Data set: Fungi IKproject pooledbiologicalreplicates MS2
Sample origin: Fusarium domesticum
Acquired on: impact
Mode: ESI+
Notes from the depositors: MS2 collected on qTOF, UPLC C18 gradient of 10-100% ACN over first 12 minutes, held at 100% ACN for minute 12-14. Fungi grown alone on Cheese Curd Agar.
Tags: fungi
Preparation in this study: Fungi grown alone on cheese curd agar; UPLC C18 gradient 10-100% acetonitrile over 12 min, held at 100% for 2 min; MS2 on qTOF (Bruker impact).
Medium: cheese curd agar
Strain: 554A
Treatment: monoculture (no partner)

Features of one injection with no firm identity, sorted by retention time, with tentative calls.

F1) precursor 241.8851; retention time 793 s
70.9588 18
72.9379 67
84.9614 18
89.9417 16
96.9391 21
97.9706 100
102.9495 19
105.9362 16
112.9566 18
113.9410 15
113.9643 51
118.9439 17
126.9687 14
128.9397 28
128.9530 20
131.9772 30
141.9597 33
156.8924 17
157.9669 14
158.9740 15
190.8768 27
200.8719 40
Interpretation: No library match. No formula scored well.

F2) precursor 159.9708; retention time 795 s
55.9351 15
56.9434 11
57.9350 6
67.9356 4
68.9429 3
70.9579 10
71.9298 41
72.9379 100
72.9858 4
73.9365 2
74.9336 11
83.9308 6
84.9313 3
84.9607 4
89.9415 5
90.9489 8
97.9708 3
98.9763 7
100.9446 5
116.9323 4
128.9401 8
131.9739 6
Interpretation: Reads as inorganic or metal-containing ion.

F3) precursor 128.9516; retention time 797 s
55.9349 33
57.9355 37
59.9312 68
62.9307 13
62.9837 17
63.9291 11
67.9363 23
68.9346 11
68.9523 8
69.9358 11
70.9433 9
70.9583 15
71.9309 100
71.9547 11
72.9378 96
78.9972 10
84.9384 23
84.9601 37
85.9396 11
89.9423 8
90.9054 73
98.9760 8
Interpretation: Reads as inorganic or metal-containing ion.

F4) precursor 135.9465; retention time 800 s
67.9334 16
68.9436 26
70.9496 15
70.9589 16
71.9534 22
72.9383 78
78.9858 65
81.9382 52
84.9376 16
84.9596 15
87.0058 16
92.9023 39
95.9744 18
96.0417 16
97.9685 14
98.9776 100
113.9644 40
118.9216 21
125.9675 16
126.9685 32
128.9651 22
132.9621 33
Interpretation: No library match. No formula scored well.

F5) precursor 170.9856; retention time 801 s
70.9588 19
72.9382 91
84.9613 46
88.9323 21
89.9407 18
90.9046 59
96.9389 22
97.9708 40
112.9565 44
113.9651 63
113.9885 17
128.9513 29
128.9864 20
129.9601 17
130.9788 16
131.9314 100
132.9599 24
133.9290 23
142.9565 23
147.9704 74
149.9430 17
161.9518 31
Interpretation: Reads as inorganic or metal-containing ion. This scan alone may not settle the call.

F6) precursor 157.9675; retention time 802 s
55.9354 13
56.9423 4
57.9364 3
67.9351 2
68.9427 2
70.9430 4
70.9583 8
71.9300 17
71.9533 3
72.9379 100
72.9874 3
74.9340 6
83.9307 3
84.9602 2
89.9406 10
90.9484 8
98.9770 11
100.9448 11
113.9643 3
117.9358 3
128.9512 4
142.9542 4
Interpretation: Reads as inorganic or metal-containing ion.

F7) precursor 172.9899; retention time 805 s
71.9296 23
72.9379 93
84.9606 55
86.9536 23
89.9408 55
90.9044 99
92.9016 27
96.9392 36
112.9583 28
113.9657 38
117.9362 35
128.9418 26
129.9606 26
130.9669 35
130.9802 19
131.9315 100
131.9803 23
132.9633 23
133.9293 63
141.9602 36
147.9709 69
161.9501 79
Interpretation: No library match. No formula scored well. Neutral losses: C2H2O to 130.9802.

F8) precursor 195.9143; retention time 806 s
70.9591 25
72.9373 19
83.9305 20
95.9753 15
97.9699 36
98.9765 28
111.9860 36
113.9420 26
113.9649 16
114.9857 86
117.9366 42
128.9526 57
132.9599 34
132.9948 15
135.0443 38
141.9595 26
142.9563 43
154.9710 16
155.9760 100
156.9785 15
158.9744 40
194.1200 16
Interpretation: Reads as inorganic or metal-containing ion.

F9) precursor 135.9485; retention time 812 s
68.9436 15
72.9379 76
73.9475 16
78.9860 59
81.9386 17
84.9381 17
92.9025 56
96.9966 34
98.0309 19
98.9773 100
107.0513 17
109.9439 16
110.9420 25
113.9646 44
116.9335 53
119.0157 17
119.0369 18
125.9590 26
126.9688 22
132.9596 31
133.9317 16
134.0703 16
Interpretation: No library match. No formula scored well.

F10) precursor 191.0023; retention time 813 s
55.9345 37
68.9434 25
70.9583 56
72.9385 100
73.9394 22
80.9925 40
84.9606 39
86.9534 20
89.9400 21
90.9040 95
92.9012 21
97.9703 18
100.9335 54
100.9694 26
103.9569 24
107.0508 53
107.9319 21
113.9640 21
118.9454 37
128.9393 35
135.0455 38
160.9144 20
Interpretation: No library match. No formula scored well.

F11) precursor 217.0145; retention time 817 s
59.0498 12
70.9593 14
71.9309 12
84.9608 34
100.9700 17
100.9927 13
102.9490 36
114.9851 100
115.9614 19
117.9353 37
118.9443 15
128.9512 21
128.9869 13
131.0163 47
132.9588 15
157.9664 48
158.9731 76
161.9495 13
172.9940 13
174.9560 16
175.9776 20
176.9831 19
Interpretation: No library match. No formula scored well.

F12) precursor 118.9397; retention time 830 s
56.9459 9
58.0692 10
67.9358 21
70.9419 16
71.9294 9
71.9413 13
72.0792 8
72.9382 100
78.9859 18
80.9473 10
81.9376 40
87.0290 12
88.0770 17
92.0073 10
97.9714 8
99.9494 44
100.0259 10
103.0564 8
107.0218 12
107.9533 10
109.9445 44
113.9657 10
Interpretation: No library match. No formula scored well.

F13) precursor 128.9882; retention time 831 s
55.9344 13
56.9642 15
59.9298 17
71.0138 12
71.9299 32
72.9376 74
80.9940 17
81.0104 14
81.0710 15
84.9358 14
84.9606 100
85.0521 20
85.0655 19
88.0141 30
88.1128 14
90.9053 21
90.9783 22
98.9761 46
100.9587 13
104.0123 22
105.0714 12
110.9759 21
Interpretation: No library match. No formula scored well.

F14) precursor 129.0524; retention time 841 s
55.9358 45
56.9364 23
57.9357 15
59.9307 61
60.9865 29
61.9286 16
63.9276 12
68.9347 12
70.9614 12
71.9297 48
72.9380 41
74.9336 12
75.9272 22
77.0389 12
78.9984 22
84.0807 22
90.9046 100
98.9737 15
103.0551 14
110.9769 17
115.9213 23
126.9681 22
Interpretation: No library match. No formula scored well.

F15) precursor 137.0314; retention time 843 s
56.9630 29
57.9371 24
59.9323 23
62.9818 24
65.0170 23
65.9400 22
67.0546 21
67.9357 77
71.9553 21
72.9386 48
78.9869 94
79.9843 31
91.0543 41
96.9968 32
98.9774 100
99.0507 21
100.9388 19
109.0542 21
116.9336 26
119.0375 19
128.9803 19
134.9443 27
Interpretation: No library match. No formula scored well. By mass alone: 91.0543 C7H7+. Possible markers: 91.0543 (benzyl or tropylium).
